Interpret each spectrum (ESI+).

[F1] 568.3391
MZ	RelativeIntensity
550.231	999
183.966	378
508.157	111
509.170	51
Composition C30H51NO7P+; not identified further. This scan alone may not settle the call. Some main peaks are unassigned, so the spectrum may be mixed. Elutes at 6.5 min.

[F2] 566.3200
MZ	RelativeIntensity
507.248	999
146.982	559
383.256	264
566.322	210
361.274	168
Fragments: 507.248 C25H41NaO7P+, 361.274 C23H37O3+, 146.982 C2H5NaO4P+. Probably LPC 20:4, C28H50NO7P, as [M+Na]+. Estimated probability 0.89. Elutes at 6.5 min.

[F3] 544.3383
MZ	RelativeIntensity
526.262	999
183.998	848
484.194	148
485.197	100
Composition C28H51NO7P+; not identified further. This scan alone may not settle the call. Some main peaks are unassigned, so the spectrum may be mixed. Elutes at 6.6 min.

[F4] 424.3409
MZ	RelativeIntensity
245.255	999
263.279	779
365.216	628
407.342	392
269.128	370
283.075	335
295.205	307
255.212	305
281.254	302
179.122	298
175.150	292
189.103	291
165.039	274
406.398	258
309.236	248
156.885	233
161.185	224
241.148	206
Best ion formula, uncertain: C25H46NO4+. This scan alone may not settle the call. Elutes at 6.6 min.

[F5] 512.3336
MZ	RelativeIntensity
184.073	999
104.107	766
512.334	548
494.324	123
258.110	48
A weak lead: LPC 16:0;O, C24H50NO8P, [M+H]+. Estimated probability 0.99. Elutes at 6.7 min.

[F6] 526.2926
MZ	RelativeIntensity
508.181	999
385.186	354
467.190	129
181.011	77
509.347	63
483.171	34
Best ion formula, uncertain: C30H36N7O2+. This scan alone may not settle the call. Elutes at 6.8 min.

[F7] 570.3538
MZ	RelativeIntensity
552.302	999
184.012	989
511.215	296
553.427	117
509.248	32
Best ion formula, uncertain: C30H53NO7P+. This scan alone may not settle the call. Some main peaks are unassigned, so the spectrum may be mixed. Elutes at 6.8 min.

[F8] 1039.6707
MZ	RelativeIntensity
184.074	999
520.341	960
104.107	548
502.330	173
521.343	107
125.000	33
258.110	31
Fragment formulas: 184.074 C5H15NO4P+, 104.107 C5H14NO+. Best ion formula, uncertain: C52H101N2O14P2+. Estimated probability 0.84. Elutes at 6.8 min.

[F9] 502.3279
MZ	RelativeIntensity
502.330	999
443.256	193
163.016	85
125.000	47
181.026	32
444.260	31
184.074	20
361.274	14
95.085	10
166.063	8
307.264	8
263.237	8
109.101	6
Probably LPC O-18:4, C26H48NO6P, as [M+H]+. Estimated probability 0.87. Elutes at 6.8 min.

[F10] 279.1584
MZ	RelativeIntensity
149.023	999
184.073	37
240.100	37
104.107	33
[M+H]+ of C16H22O4; a weak lead is Dibutyl phthalate, CCCCOC(=O)c1ccccc1C(=O)OCCCC or something close to it. Likely class: Benzene and substituted derivatives. Estimated probability 0.51. Elutes at 6.9 min.
Candidates for C16H22O4 [M+H]+, with the chance of each: 0.51 Dibutyl phthalate, CCCCOC(=O)c1ccccc1C(=O)OCCCC; 0.07 Diisobutyl phthalate, CC(C)COC(=O)c1ccccc1C(=O)OCC(C)C; 0.05 MEHP, CCCCC(CC)COC(=O)c1ccccc1C(=O)O; 0.37 not listed

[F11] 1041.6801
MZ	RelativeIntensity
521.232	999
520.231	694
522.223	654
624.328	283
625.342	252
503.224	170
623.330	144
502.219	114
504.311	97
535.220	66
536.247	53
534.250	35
Best ion formula, uncertain: C52H101N2O14P2+. The selected precursor is its M+2 isotope peak. Elutes at 6.9 min.

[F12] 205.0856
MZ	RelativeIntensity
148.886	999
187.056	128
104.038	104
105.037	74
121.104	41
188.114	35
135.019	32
Best ion formula, uncertain: C12H13O3+. This scan alone may not settle the call. Some main peaks are unassigned, so the spectrum may be mixed. Elutes at 7.0 min.

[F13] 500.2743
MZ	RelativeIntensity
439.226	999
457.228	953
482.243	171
Best ion formula, uncertain: C23H44NNaO7P+. Elutes at 7.0 min.

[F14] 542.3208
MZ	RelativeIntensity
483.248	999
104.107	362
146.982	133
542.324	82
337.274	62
Ion C26H50NNaO7P+, likely [M+Na]+ of C26H50NO7P; structure open. Likely class: Glycerophospholipids. Estimated probability 0.97. Elutes at 7.1 min.

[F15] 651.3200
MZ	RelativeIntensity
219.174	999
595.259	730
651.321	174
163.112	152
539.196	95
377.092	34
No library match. Formula candidates: C30H51O15+ (score 0.80, explains 100%). If right, neutral C30H50O15, [M+H]+. Under C30H51O15+: fragments: 595.259 C26H43O15+, 539.196 C22H35O15+, 219.174 C15H23O+, 163.112 C11H15O+. Losses from the precursor: C4H8 to 595.259. Elutes at 7.2 min.

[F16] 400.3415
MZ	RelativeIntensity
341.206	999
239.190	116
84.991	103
Composition C23H46NO4+; not identified further. Some main peaks are unassigned, so the spectrum may be mixed. Elutes at 7.2 min.

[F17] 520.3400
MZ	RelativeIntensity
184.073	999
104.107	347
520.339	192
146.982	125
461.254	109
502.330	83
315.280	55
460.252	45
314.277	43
Fragment formulas: 184.073 C5H15NO4P+, 104.107 C5H14NO+. A weak lead: LPC 18:2, C26H50NO7P, [M+H]+. Estimated probability 0.60. Elutes at 7.3 min.

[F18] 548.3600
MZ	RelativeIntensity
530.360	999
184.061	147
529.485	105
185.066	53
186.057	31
Best ion formula, uncertain: C28H53NO7P+. The selected precursor is its M+2 isotope peak. Elutes at 7.3 min.

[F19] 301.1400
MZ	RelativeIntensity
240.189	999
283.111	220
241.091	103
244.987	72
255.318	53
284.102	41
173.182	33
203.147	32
Composition C16H22NaO4+; not identified further. This ion alone may not settle the call. Elutes at 7.3 min.

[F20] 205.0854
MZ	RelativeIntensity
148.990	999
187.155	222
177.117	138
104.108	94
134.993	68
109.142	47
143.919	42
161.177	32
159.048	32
Best ion formula, uncertain: C12H13O3+. This scan alone may not settle the call. Some main peaks are unassigned, so the spectrum may be mixed. Elutes at 7.3 min.

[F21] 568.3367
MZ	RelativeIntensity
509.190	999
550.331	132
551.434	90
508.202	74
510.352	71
Composition C28H52NNaO7P+; not identified further. This scan alone may not settle the call. Some main peaks are unassigned, so the spectrum may be mixed. Elutes at 7.4 min.

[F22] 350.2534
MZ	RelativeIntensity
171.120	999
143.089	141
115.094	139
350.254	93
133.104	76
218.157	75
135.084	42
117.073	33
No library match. Formula candidates: C18H40NOS2+ (score 0.16, explains 82%). Elutes at 7.4 min.

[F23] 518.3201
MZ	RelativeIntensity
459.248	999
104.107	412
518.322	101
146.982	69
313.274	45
Peaks explained: 459.248 C21H41NaO7P+, 313.274 C19H37O3+, 146.982 C2H5NaO4P+, 104.107 C5H14NO+. Probably LPC 16:0, C24H50NO7P, as [M+Na]+. Estimated probability 0.73. Elutes at 7.5 min.

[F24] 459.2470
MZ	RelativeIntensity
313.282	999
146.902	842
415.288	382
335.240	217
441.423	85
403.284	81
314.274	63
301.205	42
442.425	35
Best ion formula, uncertain: C21H41NaO7P+. This scan alone may not settle the call. Elutes at 7.6 min.

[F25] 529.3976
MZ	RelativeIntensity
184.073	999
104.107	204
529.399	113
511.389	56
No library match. Formula candidates: C32H53N2O4+ (score 0.60, explains 89%); C25H58N2O7P+ (score 0.37, explains 100%). Under C32H53N2O4+: main product ions: 511.389 C32H51N2O3+, 104.107 C5H14NO+. Elutes at 7.6 min.

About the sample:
Organism: Homo sapiens
Instrument: LTQ Velos ETD
Preparation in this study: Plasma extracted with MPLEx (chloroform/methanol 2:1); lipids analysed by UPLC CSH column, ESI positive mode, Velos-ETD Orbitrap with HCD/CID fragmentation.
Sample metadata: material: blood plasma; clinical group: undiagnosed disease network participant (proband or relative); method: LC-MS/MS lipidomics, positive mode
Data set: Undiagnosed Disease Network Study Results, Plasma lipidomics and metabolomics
